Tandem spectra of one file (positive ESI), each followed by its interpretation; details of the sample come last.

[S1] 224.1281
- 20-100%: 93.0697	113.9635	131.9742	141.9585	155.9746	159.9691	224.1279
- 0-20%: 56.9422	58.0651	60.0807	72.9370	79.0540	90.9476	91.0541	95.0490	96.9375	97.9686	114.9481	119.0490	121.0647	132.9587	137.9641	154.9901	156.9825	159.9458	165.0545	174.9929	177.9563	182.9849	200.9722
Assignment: Tentative composition C12H18NO3+. A better scan would help confirm this. Some main peaks are unassigned, so the spectrum may be mixed. Eluted at 543 s.

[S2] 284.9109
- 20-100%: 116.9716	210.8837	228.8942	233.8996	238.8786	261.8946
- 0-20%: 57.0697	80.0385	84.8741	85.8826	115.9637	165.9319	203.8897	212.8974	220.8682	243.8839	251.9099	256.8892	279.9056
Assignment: Likely inorganic or metal-containing ion. Confidence 0.80. Eluted at 543 s.

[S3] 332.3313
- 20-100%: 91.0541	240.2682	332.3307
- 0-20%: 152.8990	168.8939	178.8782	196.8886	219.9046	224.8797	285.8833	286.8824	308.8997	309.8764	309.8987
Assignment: Tentative composition C23H42N+. A better scan would help confirm this. Confidence 0.83. Eluted at 548 s.
Peak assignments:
- m/z 91.0541 C7H7+
- m/z 240.2682 C16H34N+ (loss of C7H8)
- m/z 332.3307 C23H42N+ (precursor)

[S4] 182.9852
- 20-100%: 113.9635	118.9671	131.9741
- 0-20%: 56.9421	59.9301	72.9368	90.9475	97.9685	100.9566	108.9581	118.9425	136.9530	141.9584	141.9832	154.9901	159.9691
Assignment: Likely inorganic or metal-containing ion. Confidence 0.80. Eluted at 549 s.

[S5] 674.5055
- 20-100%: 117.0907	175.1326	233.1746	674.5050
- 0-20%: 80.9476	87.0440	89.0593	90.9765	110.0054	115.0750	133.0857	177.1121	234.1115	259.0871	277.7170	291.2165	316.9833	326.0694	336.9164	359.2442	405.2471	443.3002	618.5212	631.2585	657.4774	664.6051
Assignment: [M+NH4]+ of C33H68O12; best candidate, uncertain: PPG (11), CC(O)COC(C)COC(C)COC(C)COC(C)COC(C)COC(C)COC(C)COC(C)COC(C)COC(C)CO. Confidence 0.65. Eluted at 552 s.
Candidates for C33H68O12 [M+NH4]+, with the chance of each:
- PPG (11), CC(O)COC(C)COC(C)COC(C)COC(C)COC(C)COC(C)COC(C)COC(C)COC(C)COC(C)CO 0.65
- other 0.35
Peak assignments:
- m/z 87.0440 C4H7O2+
- m/z 89.0593 C4H9O2+
- m/z 115.0750 C6H11O2+
- m/z 117.0907 C6H13O2+
- m/z 133.0857 C6H13O3+
- m/z 175.1326 C9H19O3+
- m/z 177.1121 C8H17O4+
- m/z 233.1746 C12H25O4+
- m/z 234.1115 C13H16NO3+
- m/z 291.2165 C15H31O5+
- m/z 657.4774 C33H69O12+ (loss of NH3)
- m/z 674.5050 C33H72NO12+ (precursor)

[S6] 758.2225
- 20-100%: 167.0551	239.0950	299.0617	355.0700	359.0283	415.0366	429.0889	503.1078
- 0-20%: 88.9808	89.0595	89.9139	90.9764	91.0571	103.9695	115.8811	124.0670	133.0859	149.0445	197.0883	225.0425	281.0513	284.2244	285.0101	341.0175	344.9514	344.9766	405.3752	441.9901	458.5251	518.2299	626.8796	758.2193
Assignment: Low-mass fragments fit 149.0445 C5H9O5+, 133.0859 C6H13O3+, 89.0595 C4H9O2+. No formula scored well. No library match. Eluted at 553 s.

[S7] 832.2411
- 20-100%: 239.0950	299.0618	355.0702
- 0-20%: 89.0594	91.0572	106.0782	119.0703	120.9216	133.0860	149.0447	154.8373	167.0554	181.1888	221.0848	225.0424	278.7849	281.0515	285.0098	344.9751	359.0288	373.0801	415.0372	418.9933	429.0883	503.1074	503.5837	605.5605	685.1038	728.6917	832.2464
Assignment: Likely siloxane background ion. Confidence 0.95. Eluted at 554 s.

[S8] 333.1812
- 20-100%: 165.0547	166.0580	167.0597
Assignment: Tentative composition C18H25N2O4+. Confidence 0.89. Eluted at 554 s.
Peak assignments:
- m/z 165.0547 C9H9O3+ (loss of C9H16N2O)
- m/z 167.0597 C11H7N2+ (loss of C7H18O4)

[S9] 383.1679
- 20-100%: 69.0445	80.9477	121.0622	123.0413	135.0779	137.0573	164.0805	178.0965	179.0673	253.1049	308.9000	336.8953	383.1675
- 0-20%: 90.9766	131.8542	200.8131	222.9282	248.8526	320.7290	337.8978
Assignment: Low-mass fragments fit 69.0445 C3H5N2+. Ranked ion formulas (unconfirmed): C17H28NaO8+ 0.34. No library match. Eluted at 562 s.

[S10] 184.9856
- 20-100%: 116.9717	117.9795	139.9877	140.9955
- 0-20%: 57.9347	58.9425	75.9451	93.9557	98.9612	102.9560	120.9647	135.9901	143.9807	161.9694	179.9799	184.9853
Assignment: Likely inorganic or metal-containing ion. Confidence 0.80. Eluted at 567 s.

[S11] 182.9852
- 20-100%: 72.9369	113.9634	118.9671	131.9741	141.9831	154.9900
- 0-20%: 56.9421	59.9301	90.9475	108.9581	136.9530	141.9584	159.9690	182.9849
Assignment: Likely inorganic or metal-containing ion. Confidence 0.80. Eluted at 572 s.

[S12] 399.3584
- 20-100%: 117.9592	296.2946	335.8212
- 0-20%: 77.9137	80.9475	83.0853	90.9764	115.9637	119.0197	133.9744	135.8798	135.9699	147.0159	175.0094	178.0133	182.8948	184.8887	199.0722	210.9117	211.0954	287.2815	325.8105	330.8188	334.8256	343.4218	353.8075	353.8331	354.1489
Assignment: C23H47N2O3+; most likely C23H46N2O3 as [M+H]+. No structure assigned. Confidence 0.78. Eluted at 574 s.
Candidates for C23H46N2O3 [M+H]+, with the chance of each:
- pendecamaine, CCCCCCCCCCCCCCCC(=O)NCCC[N+](C)(C)CC(=O)[O-] 0.24
- other 0.76
Peak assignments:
- m/z 296.2946 C19H38NO+ (loss of C4H9NO2)

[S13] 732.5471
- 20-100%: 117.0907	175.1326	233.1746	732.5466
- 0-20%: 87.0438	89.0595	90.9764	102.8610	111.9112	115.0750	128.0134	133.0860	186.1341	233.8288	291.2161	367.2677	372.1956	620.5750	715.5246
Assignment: [M+NH4]+ of C36H74O13; best candidate, uncertain: PPG (12), CC(O)COC(C)COC(C)COC(C)COC(C)COC(C)COC(C)COC(C)COC(C)COC(C)COC(C)COC(C)CO. Confidence 0.65. Eluted at 575 s.
Candidates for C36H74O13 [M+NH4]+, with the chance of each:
- PPG (12), CC(O)COC(C)COC(C)COC(C)COC(C)COC(C)COC(C)COC(C)COC(C)COC(C)COC(C)COC(C)CO 0.65
- other 0.35
Peak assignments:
- m/z 89.0595 C4H9O2+
- m/z 115.0750 C6H11O2+
- m/z 117.0907 C6H13O2+
- m/z 133.0860 C6H13O3+
- m/z 175.1326 C9H19O3+
- m/z 233.1746 C12H25O4+
- m/z 291.2161 C15H31O5+
- m/z 367.2677 C18H39O7+
- m/z 732.5466 C36H78NO13+ (precursor)

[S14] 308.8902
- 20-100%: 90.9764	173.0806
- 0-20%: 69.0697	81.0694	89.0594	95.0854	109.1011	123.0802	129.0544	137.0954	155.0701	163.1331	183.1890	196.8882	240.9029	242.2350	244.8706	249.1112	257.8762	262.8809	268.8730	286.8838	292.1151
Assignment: Low-mass fragments fit 89.0594 C4H9O2+, 69.0697 C5H9+. No formula scored well. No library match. Eluted at 583 s.

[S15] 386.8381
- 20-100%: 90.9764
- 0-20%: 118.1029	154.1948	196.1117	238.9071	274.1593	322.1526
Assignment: Likely inorganic or metal-containing ion. Confidence 0.80. Eluted at 585 s.

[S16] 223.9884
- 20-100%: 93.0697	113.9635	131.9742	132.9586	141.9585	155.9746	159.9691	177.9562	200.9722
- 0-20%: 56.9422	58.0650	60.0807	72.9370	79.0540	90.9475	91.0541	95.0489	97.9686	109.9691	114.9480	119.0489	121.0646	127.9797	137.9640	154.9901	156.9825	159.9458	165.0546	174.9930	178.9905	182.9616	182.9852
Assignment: Likely inorganic or metal-containing ion. Confidence 0.80. Eluted at 586 s.

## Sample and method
Mass spectrometer: Orbitrap Fusion Lumos
Study design: Interlaboratory comparison of LC-MS analysis of marine dissolved organic matter and algal (Synechococcus) extracts. Samples are algal extract (A), marine DOM matrix (M) and mixtures of the two at different ratios, run in replicates alongside blanks and a QC mix.
Sample: method: positive mode, MS2, Orbitrap Fusion Lumos; run type: blank
Data set: DOM LCMS-Interlab Study 2021 Lab5, version 2
